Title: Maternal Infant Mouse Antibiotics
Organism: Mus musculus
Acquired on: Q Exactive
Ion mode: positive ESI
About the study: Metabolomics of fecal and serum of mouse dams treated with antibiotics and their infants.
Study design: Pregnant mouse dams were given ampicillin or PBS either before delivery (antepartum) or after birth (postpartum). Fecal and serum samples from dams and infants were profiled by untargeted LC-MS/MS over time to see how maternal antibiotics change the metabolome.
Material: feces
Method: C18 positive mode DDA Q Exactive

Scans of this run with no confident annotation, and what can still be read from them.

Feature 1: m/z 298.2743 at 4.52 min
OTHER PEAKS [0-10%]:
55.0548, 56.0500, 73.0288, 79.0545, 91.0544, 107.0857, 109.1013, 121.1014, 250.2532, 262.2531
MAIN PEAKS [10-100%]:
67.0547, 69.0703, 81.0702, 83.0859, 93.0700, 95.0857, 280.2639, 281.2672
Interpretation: Mass differences fit H2O to 280.2639. Main product ions: 280.2639 C18H34NO+, 95.0857 C7H11+. Tentatively the lipid SPB 18:2;O2 (C18H35NO2, [M+H]+). Confidence 0.67.

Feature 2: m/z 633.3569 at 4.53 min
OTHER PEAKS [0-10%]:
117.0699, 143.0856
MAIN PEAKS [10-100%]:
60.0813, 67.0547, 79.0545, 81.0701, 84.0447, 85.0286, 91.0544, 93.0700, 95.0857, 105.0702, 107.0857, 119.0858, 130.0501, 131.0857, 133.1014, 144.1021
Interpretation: Fragments with one fitting formula: 130.0501 C5H8NO3+, 85.0286 C4H5O2+, 81.0701 C6H9+, 79.0545 C6H7+, 67.0547 C5H7+.

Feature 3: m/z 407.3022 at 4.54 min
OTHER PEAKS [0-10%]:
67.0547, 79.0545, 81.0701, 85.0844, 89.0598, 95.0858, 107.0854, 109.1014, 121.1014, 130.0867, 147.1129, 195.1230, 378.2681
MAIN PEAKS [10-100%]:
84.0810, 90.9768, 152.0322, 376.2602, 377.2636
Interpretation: Mass differences fit CH5N to 376.2602. Ion C22H39N4O3+, likely [M+NH4]+ of C22H35N3O3; structure open. A better scan would help confirm this. Confidence 0.71.

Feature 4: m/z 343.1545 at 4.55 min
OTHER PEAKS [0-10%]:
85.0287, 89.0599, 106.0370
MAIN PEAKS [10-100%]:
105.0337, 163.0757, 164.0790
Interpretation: Main product ions: 163.0757 C10H11O2+, 105.0337 C7H5O+, 85.0287 C4H5O2+. Tentatively Di(propylene glycol) dibenzoate, CC(COCC(C)OC(=O)c1ccccc1)OC(=O)c1ccccc1 (C20H22O5, [M+H]+). Class: Benzene and substituted derivatives. Confidence 0.60.
Possible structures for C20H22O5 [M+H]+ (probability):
Di(propylene glycol) dibenzoate, CC(COCC(C)OC(=O)c1ccccc1)OC(=O)c1ccccc1: 0.60
2-(2-benzoyloxypropoxy)propyl benzoate, CC(COC(=O)c1ccccc1)OCC(C)OC(=O)c1ccccc1: 0.11
3-(3-benzoyloxypropoxy)propyl benzoate, O=C(OCCCOCCCOC(=O)c1ccccc1)c1ccccc1: 0.10
2-(1-benzoyloxypropan-2-yloxy)propyl benzoate, CC(COC(=O)c1ccccc1)OC(C)COC(=O)c1ccccc1: 0.09
other: 0.10

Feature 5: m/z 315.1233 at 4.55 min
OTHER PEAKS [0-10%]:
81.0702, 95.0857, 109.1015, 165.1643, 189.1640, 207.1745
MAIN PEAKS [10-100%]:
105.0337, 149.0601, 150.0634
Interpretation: Fragments: 149.0601 C9H9O2+, 109.1015 C8H13+, 105.0337 C7H5O+, 95.0857 C7H11+, 81.0702 C6H9+. [M+H]+ of C18H18O5, probably Diethylene glycol dibenzoate, O=C(OCCOCCOC(=O)c1ccccc1)c1ccccc1. Confidence 0.81.
Possible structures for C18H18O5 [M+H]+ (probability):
Diethylene glycol dibenzoate, O=C(OCCOCCOC(=O)c1ccccc1)c1ccccc1: 0.81
other: 0.19

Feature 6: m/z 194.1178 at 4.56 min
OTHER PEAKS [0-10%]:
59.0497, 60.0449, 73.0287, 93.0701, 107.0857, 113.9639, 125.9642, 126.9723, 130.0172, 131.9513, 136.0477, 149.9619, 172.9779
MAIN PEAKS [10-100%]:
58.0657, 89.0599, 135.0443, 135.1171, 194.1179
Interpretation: Mass differences fit C3H9N to 135.0443. Main product ions: 135.1171 C10H15+, 135.0443 C8H7O2+, 107.0857 C8H11+, 93.0701 C7H9+, 73.0287 C3H5O2+, 58.0657 C3H8N+. Best ion formula, uncertain: C11H16NO2+. Confidence 0.80.
Possible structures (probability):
(3-carboxyphenyl)methyl-trimethylazanium, C[N+](C)(C)Cc1cccc(C(=O)O)c1 as [M]+: 0.30
(4-carboxyphenyl)methyl-trimethylazanium, C[N+](C)(C)Cc1ccc(C(=O)O)cc1 as [M]+: 0.17
1,3-Benzodioxolylbutanamine, CCC(N)Cc1ccc2c(c1)OCO2 as [M+H]+: 0.07
other: 0.46

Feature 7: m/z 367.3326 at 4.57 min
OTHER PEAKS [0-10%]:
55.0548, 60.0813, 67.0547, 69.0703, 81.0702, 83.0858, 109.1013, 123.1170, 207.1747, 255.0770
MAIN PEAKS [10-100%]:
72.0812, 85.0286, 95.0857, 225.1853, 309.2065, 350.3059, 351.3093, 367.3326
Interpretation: Mass differences fit NH3 to 350.3059. Fragments: 350.3059 C22H40NO2+, 95.0857 C7H11+, 85.0286 C4H5O2+, 72.0812 C4H10N+. Tentatively the lipid FA 18:2;O amide of putrescine (C22H42N2O2, [M+H]+). Confidence 0.83.

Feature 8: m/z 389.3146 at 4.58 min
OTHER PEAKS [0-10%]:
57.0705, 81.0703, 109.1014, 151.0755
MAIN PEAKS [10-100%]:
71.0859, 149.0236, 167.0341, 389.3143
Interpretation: Composition C22H42N2NaO2+; not identified further. Another ion of the same compound would help confirm this.
